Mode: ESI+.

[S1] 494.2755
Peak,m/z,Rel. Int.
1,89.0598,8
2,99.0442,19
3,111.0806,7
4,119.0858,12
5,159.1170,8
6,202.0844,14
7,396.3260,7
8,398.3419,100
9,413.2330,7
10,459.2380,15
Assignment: Tentative composition C26H40NO8+. This scan alone may not settle the call. Some main peaks are unassigned, so the spectrum may be mixed. Eluted at 204 s.

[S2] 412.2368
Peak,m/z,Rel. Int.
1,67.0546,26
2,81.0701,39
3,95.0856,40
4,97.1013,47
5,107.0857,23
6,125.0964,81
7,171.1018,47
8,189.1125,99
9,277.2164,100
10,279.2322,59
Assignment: Tentative composition C18H38NO7S+. This scan alone may not settle the call. Estimated probability 0.71. Eluted at 204 s.
Peak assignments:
  67.0546 C5H7+
  81.0701 C6H9+
  95.0856 C7H11+
  97.1013 C7H13+
  107.0857 C8H11+
  125.0964 C8H13O+
  171.1018 C9H15O3+
  189.1125 C9H17O4+

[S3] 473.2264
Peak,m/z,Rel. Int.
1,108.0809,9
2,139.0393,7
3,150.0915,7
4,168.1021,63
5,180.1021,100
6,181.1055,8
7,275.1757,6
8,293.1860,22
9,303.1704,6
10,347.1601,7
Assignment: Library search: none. No confident formula. Small ions: 150.0915 C9H12NO+, 139.0393 C7H7O3+, 108.0809 C7H10N+. Eluted at 205 s.

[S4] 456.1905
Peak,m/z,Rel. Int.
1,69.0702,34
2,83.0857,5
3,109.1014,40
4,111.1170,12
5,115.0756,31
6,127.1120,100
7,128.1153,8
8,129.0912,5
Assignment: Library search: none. Formula candidates: C18H34NO10S+ (score 0.18, explains 90%). Small ions: 129.0912 C7H13O2+, 127.1120 C8H15O+, 115.0756 C6H11O2+, 111.1170 C8H15+, 109.1014 C8H13+, 83.0857 C6H11+, 69.0702 C5H9+. Eluted at 206 s.

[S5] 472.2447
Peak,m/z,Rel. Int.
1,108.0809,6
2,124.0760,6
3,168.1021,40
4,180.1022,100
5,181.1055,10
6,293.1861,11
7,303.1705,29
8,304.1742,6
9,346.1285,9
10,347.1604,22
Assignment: Tentative composition C25H34N3O6+. Estimated probability 0.60. Eluted at 204 s.
Peak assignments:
  108.0809 C7H10N+
  124.0760 C7H10NO+
  168.1021 C9H14NO2+
  180.1022 C10H14NO2+
  293.1861 C16H25N2O3+
  303.1705 C17H23N2O3+
  346.1285 C18H20NO6+
  347.1604 C18H23N2O5+

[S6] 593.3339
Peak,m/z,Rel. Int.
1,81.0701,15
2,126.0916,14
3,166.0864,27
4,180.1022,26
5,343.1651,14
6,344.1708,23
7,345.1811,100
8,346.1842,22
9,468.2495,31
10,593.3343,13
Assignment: [M+H]+ of C33H44N4O6; best candidate, uncertain: Urobilinogen, CCC1=C(C)C(Cc2[nH]c(Cc3[nH]c(CC4NC(=O)C(C)=C4CC)c(C)c3CCC(=O)O)c(CCC(=O)O)c2C)NC1=O. Class: Tetrapyrroles and derivatives. Estimated probability 0.52. Eluted at 203 s.
Possible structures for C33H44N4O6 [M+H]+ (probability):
  Urobilinogen, CCC1=C(C)C(Cc2[nH]c(Cc3[nH]c(CC4NC(=O)C(C)=C4CC)c(C)c3CCC(=O)O)c(CCC(=O)O)c2C)NC1=O: 0.52
  other: 0.48
Peak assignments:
  81.0701 C6H9+
  126.0916 C7H12NO+
  166.0864 C9H12NO2+
  180.1022 C10H14NO2+
  343.1651 C19H23N2O4+
  344.1708 C14H24N4O6+•
  345.1811 C19H25N2O4+
  468.2495 C26H34N3O5+
  593.3343 precursor

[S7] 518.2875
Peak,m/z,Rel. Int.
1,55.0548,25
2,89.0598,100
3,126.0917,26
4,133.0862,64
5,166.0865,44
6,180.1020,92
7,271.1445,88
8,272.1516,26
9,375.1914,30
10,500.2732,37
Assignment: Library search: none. Formula candidates: C27H40N3O7+ (score 0.33, explains 95%). Small ions: 133.0862 C6H13O3+, 126.0917 C7H12NO+, 89.0598 C4H9O2+, 55.0548 C4H7+. Eluted at 203 s.

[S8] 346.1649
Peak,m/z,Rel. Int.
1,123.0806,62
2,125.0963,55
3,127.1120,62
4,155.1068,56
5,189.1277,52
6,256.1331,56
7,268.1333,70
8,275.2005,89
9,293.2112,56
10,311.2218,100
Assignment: The ion is C19H24NO5+. This scan alone may not settle the call. Estimated probability 0.97. Eluted at 207 s.
Peak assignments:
  123.0806 C8H11O+
  125.0963 C8H13O+
  127.1120 C8H15O+
  155.1068 C9H15O2+
  189.1277 C13H17O+
  256.1331 C16H18NO2+ loss of C3H6O3
  268.1333 C17H18NO2+ loss of C2H6O3

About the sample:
Organism: Homo sapiens
MS platform: Q Exactive
Study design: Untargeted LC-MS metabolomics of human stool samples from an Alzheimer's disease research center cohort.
Material: stool
Dataset: U19 Stanford ADRC Samples
Tags: metabolomics, stool samples
Accession: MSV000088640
